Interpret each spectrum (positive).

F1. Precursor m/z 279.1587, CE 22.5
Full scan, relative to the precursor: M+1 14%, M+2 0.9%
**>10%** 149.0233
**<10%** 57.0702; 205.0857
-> C16H23O4+; most likely C16H22O4 as [M+H]+. No structure assigned. (p = 0.77). Retention time: 7.5 min.
Chance of each structure for C16H22O4 [M+H]+: Dibutyl phthalate, CCCCOC(=O)c1ccccc1C(=O)OCCCC: 0.44; Diisobutyl phthalate, CC(C)COC(=O)c1ccccc1C(=O)OCC(C)C: 0.09; Butyl isobutyl phthalate, CCCCOC(=O)c1ccccc1C(=O)OCC(C)C: 0.06; Octyl hydrogen phthalate, CCCCCCCCOC(=O)c1ccccc1C(=O)O: 0.05; none of these: 0.36
Assigned peaks: 149.0233 C8H5O3+

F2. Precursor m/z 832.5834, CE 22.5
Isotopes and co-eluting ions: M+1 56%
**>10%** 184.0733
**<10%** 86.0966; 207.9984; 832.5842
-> Tentative composition C48H83NO8P+. (p = 0.82). Retention time: 7.5 min.
Assigned peaks: 184.0733 C5H15NO4P+; 832.5842 precursor

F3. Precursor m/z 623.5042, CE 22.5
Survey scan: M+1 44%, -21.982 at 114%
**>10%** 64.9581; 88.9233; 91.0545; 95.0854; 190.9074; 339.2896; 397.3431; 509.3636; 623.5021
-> Fragments with one fitting formula: 95.0854 C7H11+, 91.0545 C7H7+. Retention time: 7.5 min.

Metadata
Organism or sample type: Homo sapiens
MS platform: Thermo Q Exactive Orbitrap
Treatment: desaturase inhibitor
Strain: HepG2
Method: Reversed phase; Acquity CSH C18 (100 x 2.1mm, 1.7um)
Time: 24 h
Material: HepG2 cells
Dataset: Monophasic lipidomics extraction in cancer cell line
